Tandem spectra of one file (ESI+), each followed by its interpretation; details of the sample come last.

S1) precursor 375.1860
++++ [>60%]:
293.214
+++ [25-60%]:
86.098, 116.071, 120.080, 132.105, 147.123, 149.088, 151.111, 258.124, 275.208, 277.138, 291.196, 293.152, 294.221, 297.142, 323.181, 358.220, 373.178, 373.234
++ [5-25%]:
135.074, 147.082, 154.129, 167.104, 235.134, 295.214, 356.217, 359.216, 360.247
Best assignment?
Small ions: 147.123 C5H15N4O+, 116.071 C5H10NO2+, 86.098 C5H12N+. Often a marker: 86.098 (leucine or isoleucine immonium); isomers are possible. No formula scored well. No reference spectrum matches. RT 2.9 min.

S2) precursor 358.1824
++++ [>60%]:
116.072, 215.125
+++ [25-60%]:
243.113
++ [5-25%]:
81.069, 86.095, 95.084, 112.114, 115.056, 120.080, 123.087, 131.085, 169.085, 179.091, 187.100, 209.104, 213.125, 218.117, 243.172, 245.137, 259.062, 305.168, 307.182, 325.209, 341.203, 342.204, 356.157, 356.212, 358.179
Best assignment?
Ion C16H28N3O4S+, likely [M+H]+ of C16H27N3O4S; structure open. Likely class: Carboxylic acids and derivatives. A better scan would help confirm this. (p = 0.77). RT 3.0 min.
Peak assignments: 358.179: precursor; 243.172: C12H23N2O3+; 243.113: C14H15N2O2+; 218.117: C13H16NO2+; 169.085: C9H13O3+; 131.085: C10H11+; 120.080: C8H10N+; 116.072: C5H10NO2+; 115.056: C9H7+; 95.084: C7H11+; 86.095: C5H12N+; 81.069: C6H9+

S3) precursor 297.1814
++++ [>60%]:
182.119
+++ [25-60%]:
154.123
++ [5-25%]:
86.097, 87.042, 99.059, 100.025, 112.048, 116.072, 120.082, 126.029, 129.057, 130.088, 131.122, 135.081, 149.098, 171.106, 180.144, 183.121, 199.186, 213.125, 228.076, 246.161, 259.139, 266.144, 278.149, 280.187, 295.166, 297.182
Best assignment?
Ion formula probably C15H25N2O4+. A better scan would help confirm this. Much of the strong signal is not assigned to this ion. RT 3.0 min.

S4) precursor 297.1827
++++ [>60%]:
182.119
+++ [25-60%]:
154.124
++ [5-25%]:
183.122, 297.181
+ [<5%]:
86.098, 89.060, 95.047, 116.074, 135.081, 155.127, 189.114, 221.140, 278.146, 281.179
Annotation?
Ion C15H25N2O4+, likely [M+H]+ of C15H24N2O4; structure open. (p = 0.71). RT 3.0 min.
Peak assignments: 297.181: precursor; 182.119: C10H16NO2+; 154.124: C9H16NO+

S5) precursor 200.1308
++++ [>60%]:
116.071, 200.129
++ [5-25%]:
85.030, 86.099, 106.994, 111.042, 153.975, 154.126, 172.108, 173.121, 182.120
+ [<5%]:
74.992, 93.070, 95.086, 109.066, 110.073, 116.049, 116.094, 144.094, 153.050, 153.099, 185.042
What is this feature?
Precursor loses H2O to 182.120, HCN to 173.121, CH2O2 to 154.126. Small ions: 116.071 C5H10NO2+, 109.066 C7H9O+, 85.030 C4H5O2+. No formula scored well. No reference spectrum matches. RT 2.9 min.

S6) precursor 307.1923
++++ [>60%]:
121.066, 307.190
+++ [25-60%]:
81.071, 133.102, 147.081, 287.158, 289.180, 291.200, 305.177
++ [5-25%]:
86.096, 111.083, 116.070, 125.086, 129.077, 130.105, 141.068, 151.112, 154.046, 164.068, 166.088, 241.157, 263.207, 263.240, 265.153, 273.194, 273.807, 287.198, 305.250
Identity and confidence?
Precursor loses H2O to 289.180. Small ions: 86.096 C5H12N+, 81.071 C6H9+. Often a marker: 86.096 (leucine or isoleucine immonium); isomers are possible. No formula scored well. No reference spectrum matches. RT 3.0 min.

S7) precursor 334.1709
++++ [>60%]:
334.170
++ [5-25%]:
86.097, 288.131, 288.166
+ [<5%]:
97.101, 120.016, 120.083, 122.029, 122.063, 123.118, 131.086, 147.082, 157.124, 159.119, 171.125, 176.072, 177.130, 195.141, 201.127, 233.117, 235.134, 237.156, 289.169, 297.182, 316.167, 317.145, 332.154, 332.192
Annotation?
Ion C15H28NO5S+, likely [M+H]+ of C15H27NO5S; structure open. Likely class: Carboxylic acids and derivatives. A better scan would help confirm this. (p = 0.84). RT 3.0 min.
Possible structures for C15H27NO5S [M+H]+ (probability): CSCCC(NC(=O)CCCCCCCCC(=O)O)C(=O)O (in silico), p=13%; not listed, p=87%
Peak assignments: 334.170: precursor; 233.117: C14H17O3+; 201.127: C14H17O+; 177.130: C9H21OS+; 159.119: C9H19S+; 157.124: C9H17O2+; 147.082: C10H11O+; 131.086: C10H11+; 123.118: C9H15+; 122.063: C4H12NOS+; 120.083: C5H14NS+; 97.101: C7H13+; 86.097: C5H12N+

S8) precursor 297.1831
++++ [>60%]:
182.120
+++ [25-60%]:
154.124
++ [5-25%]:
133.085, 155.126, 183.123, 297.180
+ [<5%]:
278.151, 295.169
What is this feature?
Ion formula probably C15H25N2O4+. A better scan would help confirm this. Much of the strong signal is not assigned to this ion. RT 3.0 min.

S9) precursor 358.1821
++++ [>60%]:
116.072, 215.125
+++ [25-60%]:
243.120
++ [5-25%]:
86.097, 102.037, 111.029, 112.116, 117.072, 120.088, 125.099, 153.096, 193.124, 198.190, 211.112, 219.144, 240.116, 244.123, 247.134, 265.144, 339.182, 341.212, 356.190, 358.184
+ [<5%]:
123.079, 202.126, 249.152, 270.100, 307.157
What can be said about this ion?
Ion C16H28N3O4S+, likely [M+H]+ of C16H27N3O4S; structure open. Likely class: Carboxylic acids and derivatives. (p = 0.78). RT 2.9 min.
Peak assignments: 249.152: C12H25O3S+; 240.116: C11H18N3OS+; 202.126: C10H20NOS+; 117.072: C6H13S+; 102.037: C4H8NS+; 86.097: C5H12N+

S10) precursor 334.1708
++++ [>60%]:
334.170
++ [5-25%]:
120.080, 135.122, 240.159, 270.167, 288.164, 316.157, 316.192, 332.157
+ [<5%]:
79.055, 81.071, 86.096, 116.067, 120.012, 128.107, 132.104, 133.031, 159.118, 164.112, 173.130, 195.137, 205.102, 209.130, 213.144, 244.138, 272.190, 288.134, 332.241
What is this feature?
Ion C15H28NO5S+, likely [M+H]+ of C15H27NO5S; structure open. A better scan would help confirm this. (p = 0.78). RT 2.9 min.
Possible structures for C15H27NO5S [M+H]+ (probability): CSCCC(NC(=O)CCCCCCCCC(=O)O)C(=O)O (in silico), p=12%; not listed, p=88%
Peak assignments: 334.170: precursor; 316.157: C15H26NO4S+; 288.164: C14H26NO3S+; 270.167: C14H24NO4+; 244.138: C12H22NO2S+; 240.159: C13H22NO3+; 195.137: C12H19O2+; 164.112: C7H18NOS+; 159.118: C12H15+; 133.031: C5H9O2S+; 128.107: C7H14NO+; 120.080: C8H10N+; 120.012: C3H6NO2S+; 86.096: C5H12N+; 81.071: C6H9+; 79.055: C6H7+

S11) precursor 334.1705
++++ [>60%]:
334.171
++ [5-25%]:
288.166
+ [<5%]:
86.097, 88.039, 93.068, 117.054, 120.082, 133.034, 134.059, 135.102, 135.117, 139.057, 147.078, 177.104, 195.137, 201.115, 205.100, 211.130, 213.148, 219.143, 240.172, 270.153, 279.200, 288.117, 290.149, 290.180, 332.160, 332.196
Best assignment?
Ion formula probably C15H28NO5S+. A better scan would help confirm this. RT 2.9 min.

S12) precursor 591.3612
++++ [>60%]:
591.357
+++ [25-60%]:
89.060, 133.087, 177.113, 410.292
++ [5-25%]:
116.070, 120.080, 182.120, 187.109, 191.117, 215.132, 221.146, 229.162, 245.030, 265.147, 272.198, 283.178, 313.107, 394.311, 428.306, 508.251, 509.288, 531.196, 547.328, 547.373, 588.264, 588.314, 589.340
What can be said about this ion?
Precursor loses CO2 to 547.373. Small ions: 116.070 C5H10NO2+, 89.060 C4H9O2+. Often a marker: 89.060 (polyethylene glycol unit); isomers are possible. No formula scored well. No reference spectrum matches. RT 3.0 min.

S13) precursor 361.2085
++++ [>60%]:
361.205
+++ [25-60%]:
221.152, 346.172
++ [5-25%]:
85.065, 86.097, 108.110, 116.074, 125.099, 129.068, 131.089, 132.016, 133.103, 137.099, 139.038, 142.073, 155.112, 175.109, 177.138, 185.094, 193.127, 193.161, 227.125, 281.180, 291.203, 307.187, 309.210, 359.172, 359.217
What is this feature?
Small ions: 86.097 C5H12N+. Often a marker: 86.097 (leucine or isoleucine immonium); isomers are possible. No formula scored well. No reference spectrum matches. RT 3.0 min.

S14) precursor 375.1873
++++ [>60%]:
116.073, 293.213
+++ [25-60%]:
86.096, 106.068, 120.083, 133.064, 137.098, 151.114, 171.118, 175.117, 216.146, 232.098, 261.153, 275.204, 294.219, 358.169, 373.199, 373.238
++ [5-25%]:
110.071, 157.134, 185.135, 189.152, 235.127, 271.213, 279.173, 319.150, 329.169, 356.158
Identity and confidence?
Ion formula probably C15H27N4O7+. This spectrum alone may not be enough to confirm it. RT 2.9 min.

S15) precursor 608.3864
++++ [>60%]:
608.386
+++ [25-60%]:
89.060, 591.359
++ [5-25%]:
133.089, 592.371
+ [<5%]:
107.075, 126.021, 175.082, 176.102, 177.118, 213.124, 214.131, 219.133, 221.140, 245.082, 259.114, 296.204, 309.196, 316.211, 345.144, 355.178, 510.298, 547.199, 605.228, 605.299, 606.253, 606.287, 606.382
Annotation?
Ion formula probably C26H58NO14+. (p = 0.75). RT 3.0 min.
Peak assignments: 608.386: precursor; 591.359: C26H55O14+; 316.211: C16H30NO5+; 296.204: C13H30NO6+; 259.114: C19H15O+; 245.082: C14H13O4+; 89.060: C4H9O2+

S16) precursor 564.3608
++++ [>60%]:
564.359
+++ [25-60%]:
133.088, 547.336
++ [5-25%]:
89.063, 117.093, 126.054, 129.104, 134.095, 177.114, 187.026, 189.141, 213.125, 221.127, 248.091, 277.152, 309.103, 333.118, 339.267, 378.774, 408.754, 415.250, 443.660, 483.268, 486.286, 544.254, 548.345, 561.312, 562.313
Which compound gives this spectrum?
Ion formula probably C24H54NO13+. RT 2.9 min.

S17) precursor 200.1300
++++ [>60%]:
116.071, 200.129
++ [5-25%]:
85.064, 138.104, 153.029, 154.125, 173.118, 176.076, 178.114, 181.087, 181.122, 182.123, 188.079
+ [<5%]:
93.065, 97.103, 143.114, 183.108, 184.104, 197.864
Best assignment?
Ion C10H18NO3+, likely [M+H]+ of C10H17NO3; structure open. A better scan would help confirm this. (p = 0.83). RT 3.0 min.
Peak assignments: 200.129: precursor; 173.118: C9H17O3+; 116.071: C5H10NO2+; 85.064: C5H9O+

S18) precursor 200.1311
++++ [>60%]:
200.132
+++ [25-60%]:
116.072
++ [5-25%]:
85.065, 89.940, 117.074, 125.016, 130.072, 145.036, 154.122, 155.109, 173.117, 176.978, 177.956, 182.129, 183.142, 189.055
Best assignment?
Precursor loses CH3NO to 155.109. Small ions: 116.072 C5H10NO2+. No formula scored well. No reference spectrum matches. RT 2.9 min.

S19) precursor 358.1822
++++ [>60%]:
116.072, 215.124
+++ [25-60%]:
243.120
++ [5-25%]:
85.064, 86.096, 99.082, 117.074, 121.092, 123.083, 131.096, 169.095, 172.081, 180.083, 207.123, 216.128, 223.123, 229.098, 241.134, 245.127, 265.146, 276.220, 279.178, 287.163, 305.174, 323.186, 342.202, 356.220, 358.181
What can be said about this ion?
Ion C16H28N3O4S+, likely [M+H]+ of C16H27N3O4S; structure open. Likely class: Carboxylic acids and derivatives. A better scan would help confirm this. (p = 0.80). RT 3.0 min.
Peak assignments: 358.181: precursor; 245.127: C14H17N2O2+; 223.123: C15H15N2+; 180.083: C10H14NS+; 169.095: C8H13N2O2+; 116.072: C5H10NO2+; 86.096: C5H12N+; 85.064: C5H9O+

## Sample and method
Source: Mus musculus
Acquired on: maXis
Preparation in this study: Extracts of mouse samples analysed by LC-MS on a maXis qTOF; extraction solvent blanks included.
Model: MUP-uPA
Genotype: Cd8a knockout
Project: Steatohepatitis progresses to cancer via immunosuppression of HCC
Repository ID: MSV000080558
